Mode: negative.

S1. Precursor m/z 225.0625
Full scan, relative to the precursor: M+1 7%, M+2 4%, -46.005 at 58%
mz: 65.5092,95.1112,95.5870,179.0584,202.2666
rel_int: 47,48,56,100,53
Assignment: The ion is C7H13O8-. This scan alone may not settle the call. Some main peaks are unassigned, so the spectrum may be mixed. RT = 63 s Collision energy 30.

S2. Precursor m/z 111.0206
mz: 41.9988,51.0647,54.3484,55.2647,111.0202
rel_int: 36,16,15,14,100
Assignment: Ion C4H3N2O2-, likely [M-H]- of C4H4N2O2; structure open. RT = 63 s Collision energy 30.

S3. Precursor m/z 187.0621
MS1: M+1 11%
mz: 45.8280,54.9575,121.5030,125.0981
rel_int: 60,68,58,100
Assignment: The ion is C8H11O5-. This scan alone may not settle the call. Some main peaks are unassigned, so the spectrum may be mixed. RT = 63 s Collision energy 30.

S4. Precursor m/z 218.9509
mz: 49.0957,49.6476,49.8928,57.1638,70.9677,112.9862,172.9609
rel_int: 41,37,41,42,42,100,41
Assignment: Likely inorganic or metal-containing ion. This scan alone may not settle the call. The spectrum may be mixed. RT = 62 s Collision energy 30.

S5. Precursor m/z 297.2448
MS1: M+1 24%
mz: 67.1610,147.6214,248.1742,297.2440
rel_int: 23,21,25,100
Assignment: Ion formula probably C18H33O3-. This scan alone may not settle the call. RT = 62 s Collision energy 30.

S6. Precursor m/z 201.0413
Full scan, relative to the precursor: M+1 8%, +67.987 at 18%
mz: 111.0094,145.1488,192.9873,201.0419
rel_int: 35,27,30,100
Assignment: Ion formula probably C8H9O6-. RT = 62 s Collision energy 30.

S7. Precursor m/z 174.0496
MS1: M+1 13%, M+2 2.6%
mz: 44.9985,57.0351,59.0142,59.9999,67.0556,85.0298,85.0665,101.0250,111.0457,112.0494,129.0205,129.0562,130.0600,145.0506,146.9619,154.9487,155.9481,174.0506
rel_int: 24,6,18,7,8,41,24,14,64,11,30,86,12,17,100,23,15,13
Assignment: Ion C7H9O5-, likely [M-H]- of C7H10O5; structure open. What was isolated is the M+1 isotope of that ion. RT = 64 s Collision energy 30.

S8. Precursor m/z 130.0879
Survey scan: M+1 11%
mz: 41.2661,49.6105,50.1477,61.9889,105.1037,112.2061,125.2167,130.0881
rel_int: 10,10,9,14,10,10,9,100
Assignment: The ion is C6H12NO2-. This scan alone may not settle the call. RT = 62 s Collision energy 30.

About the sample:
MS platform: Thermo Orbitrap Exploris 120
Sample metadata: treatment: psychrophilic isolate inoculated, 6.5 C for 10 days; method: negative ion mode; strain: isolate A40; group: psychrophile; material: sterilized milk culture; chromatography: Reversed phase; ACQUITY UPLC HSS T3 (150 x 2.1mm,1.8um)
Project: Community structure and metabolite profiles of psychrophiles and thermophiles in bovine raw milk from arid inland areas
